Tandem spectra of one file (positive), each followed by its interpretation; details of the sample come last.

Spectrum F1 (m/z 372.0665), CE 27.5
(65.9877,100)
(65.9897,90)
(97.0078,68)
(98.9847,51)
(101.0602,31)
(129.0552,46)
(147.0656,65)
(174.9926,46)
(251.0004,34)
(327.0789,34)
Low-mass fragments fit 147.0656 C6H11O4+, 129.0552 C6H9O3+, 101.0602 C5H9O2+. Formula: undetermined. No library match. The spectrum may be mixed. Eluted at 11.1 min.

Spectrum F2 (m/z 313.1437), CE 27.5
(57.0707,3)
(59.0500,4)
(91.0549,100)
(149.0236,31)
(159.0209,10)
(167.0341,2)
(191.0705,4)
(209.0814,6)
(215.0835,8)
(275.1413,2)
[M+H]+ of C19H20O4; probably Benzyl butyl phthalate, CCCCOC(=O)c1ccccc1C(=O)OCc1ccccc1 or a near isomer. Class: Benzene and substituted derivatives. Eluted at 11.1 min.
Peaks:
  209.0814 = C11H13O4+
  149.0236 = C8H5O3+
  91.0549 = C7H7+
Possible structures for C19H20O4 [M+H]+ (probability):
  Benzyl butyl phthalate, CCCCOC(=O)c1ccccc1C(=O)OCc1ccccc1 0.83
  other 0.17

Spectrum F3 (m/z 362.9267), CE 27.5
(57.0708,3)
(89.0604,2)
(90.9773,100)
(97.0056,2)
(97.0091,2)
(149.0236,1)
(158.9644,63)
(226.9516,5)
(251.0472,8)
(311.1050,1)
Reads as salt cluster ion (C5H5O10Na6+). Eluted at 11.1 min.

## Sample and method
Sample origin: Homo sapiens
Instrument: Thermo Q Exactive Orbitrap
Strain: TERT-hWA
Material: Adipocyte spheroids
Method: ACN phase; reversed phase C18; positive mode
Treatment: adipogenic differentiation cocktail
Time: day 6
Extract: ACN phase
Project: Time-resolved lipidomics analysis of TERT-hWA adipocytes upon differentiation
